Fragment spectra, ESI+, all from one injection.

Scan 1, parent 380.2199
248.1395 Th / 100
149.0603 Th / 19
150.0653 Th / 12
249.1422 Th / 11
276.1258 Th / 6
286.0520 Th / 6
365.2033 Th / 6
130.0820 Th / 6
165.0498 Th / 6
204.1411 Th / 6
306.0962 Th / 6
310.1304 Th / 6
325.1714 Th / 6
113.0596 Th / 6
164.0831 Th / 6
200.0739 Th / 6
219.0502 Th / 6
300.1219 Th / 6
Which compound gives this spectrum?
Ion formula probably C19H30N3O5+. This scan alone may not settle the call. Confidence 0.80. tR 3.0 min.
Peaks: 113.0596 C6H9O2+; 149.0603 C9H9O2+; 150.0653 C7H8N3O+; 165.0498 C4H9N2O5+; 325.1714 C16H25N2O5+

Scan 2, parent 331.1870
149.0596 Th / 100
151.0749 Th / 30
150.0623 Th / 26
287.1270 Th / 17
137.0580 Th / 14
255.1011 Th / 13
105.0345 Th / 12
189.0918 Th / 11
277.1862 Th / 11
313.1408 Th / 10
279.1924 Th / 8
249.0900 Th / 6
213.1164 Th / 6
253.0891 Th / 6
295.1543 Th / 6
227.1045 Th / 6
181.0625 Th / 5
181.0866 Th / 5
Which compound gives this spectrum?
Ion formula probably C20H27O4+. This scan alone may not settle the call. Confidence 0.60. tR 3.3 min.
Peaks: 105.0345 C7H5O+; 137.0580 C8H9O2+; 149.0596 C9H9O2+; 151.0749 C9H11O2+; 181.0625 C13H9O+; 181.0866 C10H13O3+; 189.0918 C12H13O2+; 227.1045 C15H15O2+; 287.1270 C17H19O4+

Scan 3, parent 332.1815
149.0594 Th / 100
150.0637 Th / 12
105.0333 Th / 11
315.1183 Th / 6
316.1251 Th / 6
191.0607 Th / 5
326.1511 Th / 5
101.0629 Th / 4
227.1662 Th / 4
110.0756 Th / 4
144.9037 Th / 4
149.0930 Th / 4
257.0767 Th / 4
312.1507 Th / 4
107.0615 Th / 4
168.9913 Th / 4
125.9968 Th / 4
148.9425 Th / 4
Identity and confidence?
Ion formula probably C19H26NO4+. This scan alone may not settle the call. Confidence 0.65. tR 1.4 min.
Peaks: 105.0333 C7H5O+; 149.0594 C9H9O2+

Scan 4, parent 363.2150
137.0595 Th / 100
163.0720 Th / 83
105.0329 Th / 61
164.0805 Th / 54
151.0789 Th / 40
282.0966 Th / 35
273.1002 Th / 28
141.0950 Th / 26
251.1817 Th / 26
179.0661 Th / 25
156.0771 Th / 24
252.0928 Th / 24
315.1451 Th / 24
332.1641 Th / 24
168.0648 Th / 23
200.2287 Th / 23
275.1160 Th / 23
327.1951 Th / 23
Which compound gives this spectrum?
Ion formula probably C21H31O5+. This scan alone may not settle the call. Some main peaks are unassigned, so the spectrum may be mixed. tR 2.9 min.

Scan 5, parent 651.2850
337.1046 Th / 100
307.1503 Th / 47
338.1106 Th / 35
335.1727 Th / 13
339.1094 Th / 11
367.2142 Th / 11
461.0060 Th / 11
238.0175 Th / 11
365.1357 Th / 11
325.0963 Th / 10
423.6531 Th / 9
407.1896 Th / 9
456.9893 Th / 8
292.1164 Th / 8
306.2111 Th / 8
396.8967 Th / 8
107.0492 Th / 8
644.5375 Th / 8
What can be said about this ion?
Ion formula probably C38H44NaO8+. This ion alone may not settle the call. Confidence 0.61. tR 3.1 min.
Peaks: 107.0492 C7H7O+

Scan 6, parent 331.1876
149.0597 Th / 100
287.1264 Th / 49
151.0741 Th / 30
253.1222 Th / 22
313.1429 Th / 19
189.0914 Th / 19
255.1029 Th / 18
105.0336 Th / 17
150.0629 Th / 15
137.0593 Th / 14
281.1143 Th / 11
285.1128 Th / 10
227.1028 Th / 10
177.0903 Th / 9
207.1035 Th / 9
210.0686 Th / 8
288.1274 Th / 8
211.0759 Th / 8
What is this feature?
Ion formula probably C20H27O4+. This scan alone may not settle the call. Confidence 0.77. tR 2.8 min.
Peaks: 105.0336 C7H5O+; 137.0593 C8H9O2+; 149.0597 C9H9O2+; 151.0741 C9H11O2+; 177.0903 C11H13O2+; 189.0914 C12H13O2+; 227.1028 C15H15O2+; 253.1222 C17H17O2+; 287.1264 C17H19O4+

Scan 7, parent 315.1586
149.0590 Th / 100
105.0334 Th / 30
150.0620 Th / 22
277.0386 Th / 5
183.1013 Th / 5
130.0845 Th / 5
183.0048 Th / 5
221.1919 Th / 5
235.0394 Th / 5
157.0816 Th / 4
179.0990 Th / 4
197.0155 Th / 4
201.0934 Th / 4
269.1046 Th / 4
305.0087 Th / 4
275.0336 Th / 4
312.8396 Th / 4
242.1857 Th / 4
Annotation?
Ion formula probably C19H23O4+. This scan alone may not settle the call. Confidence 0.69. tR 1.3 min.
Peaks: 105.0334 C7H5O+; 149.0590 C9H9O2+; 183.1013 C10H15O3+
Structure candidates for C19H22O4 [M+H]+, most likely first: 9% 2-(4-butoxyphenoxy)ethyl benzoate, CCCCOc1ccc(OCCOC(=O)c2ccccc2)cc1; 3% 2-[1-(4-ethylphenoxy)ethoxy]ethyl benzoate, CCc1ccc(OC(C)OCCOC(=O)c2ccccc2)cc1; 3% 2-[2-(1-phenylethoxy)ethoxy]ethyl benzoate, CC(OCCOCCOC(=O)c1ccccc1)c1ccccc1; 85% not listed

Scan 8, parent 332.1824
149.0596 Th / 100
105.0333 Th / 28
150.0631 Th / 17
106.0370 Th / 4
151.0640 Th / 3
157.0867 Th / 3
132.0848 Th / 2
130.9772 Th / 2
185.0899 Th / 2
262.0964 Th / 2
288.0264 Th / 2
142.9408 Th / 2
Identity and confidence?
Ion formula probably C19H26NO4+. This scan alone may not settle the call. Confidence 0.68. tR 0.8 min.
Peaks: 105.0333 C7H5O+; 149.0596 C9H9O2+

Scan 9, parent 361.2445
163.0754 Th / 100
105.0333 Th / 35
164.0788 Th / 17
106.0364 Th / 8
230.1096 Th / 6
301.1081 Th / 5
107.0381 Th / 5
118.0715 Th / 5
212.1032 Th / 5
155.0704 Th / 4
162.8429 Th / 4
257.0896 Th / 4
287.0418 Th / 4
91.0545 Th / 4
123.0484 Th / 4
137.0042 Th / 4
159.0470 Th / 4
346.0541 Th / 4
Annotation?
Ion formula probably C21H33N2O3+. This scan alone may not settle the call. Confidence 0.72. tR 1.3 min.
Peaks: 91.0545 C7H7+; 105.0333 C7H5O+; 155.0704 C8H11O3+; 163.0754 C10H11O2+

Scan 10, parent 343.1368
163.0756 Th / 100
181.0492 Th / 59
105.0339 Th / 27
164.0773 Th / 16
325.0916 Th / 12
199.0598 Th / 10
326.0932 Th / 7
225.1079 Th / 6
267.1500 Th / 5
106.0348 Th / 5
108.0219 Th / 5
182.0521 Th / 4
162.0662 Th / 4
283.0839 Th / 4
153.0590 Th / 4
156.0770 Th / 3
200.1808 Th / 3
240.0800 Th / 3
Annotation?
Ion formula probably C17H19N4O4+. This scan alone may not settle the call. Confidence 0.70. tR 2.9 min.
Peaks: 105.0339 C7H5O+; 163.0756 C10H11O2+; 199.0598 C10H7N4O+

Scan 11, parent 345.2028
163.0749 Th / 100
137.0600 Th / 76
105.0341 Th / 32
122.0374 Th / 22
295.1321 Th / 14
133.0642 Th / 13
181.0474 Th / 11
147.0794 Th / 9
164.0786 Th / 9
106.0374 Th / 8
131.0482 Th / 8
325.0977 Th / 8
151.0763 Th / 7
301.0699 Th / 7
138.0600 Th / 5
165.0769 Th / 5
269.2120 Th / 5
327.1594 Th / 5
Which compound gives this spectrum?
Ion formula probably C21H29O4+. This scan alone may not settle the call. Confidence 0.73. tR 3.2 min.
Peaks: 105.0341 C7H5O+; 131.0482 C9H7O+; 133.0642 C9H9O+; 137.0600 C8H9O2+; 147.0794 C10H11O+; 151.0763 C9H11O2+; 163.0749 C10H11O2+; 181.0474 C9H9O4+

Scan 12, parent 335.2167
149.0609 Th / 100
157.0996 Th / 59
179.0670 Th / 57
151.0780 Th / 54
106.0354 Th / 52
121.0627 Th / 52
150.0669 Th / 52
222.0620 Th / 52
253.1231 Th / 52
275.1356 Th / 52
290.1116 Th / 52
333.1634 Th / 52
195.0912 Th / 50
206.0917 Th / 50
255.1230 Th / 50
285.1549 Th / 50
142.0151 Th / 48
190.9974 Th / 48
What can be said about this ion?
Ion formula probably C18H32NaO4+. This ion alone may not settle the call. tR 3.3 min.

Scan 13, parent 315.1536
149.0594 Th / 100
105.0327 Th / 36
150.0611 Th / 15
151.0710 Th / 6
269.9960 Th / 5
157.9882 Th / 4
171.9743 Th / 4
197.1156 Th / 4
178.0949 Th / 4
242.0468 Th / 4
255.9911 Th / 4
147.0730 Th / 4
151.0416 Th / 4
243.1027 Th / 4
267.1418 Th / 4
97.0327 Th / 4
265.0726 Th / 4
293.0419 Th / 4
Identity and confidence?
Ion formula probably C17H24NaO4+. Confidence 0.54. tR 0.8 min.
Peaks: 105.0327 C7H5O+; 149.0594 C9H9O2+; 151.0710 C7H12NaO2+
Structure candidates for C17H24O4 [M+Na]+, most likely first: 19% 2-octanoyloxyethyl benzoate, CCCCCCCC(=O)OCCOC(=O)c1ccccc1; 5% 2-(2-ethylhexanoyloxy)ethyl benzoate, CCCCC(CC)C(=O)OCCOC(=O)c1ccccc1; 76% not listed

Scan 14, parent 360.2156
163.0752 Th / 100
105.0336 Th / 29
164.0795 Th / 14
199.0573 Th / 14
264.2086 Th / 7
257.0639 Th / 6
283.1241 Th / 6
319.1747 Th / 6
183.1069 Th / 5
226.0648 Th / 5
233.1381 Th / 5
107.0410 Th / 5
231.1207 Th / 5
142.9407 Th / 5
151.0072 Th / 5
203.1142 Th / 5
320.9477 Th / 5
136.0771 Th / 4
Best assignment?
Ion formula probably C21H30NO4+. This ion alone may not settle the call. Confidence 0.73. tR 1.5 min.
Peaks: 105.0336 C7H5O+; 163.0752 C10H11O2+

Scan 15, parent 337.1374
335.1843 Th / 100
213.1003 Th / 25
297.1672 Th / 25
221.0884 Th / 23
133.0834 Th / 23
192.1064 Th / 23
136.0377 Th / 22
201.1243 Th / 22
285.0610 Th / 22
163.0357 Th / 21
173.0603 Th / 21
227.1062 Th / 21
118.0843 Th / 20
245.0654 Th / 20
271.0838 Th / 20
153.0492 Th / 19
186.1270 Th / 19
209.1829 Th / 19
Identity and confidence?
Ion formula probably C19H22NaO4+. This ion alone may not settle the call. tR 3.1 min.

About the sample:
Organism: Homo sapiens
Mass spectrometer: maXis
Sample metadata: material: skin swab
Title: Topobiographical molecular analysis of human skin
